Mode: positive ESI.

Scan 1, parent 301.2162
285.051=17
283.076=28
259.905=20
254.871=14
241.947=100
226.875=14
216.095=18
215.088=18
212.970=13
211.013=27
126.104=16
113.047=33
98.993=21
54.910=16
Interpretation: Ion formula probably C20H29O2+. Some main peaks are unassigned, so the spectrum may be mixed. It comes off at 59.2 min.

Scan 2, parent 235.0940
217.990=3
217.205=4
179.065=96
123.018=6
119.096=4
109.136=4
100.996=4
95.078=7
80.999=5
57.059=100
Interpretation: Ion formula probably C11H16NaO4+. This ion alone may not settle the call. It comes off at 59.2 min.

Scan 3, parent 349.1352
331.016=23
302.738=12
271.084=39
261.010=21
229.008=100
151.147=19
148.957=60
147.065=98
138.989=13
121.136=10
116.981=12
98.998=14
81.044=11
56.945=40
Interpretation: No confident match or formula. It comes off at 59.2 min.

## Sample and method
Source: Homo sapiens
Instrument: Orbitrap Eclipse
Study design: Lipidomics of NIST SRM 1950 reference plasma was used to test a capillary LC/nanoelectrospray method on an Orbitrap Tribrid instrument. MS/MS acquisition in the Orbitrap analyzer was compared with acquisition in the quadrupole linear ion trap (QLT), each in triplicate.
Method: MS/MS in quadrupole linear ion trap
Material: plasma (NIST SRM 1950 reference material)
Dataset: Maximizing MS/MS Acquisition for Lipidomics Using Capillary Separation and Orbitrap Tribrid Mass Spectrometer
Tags: lipidomics, nanoLC, tribrid instrument
Accession: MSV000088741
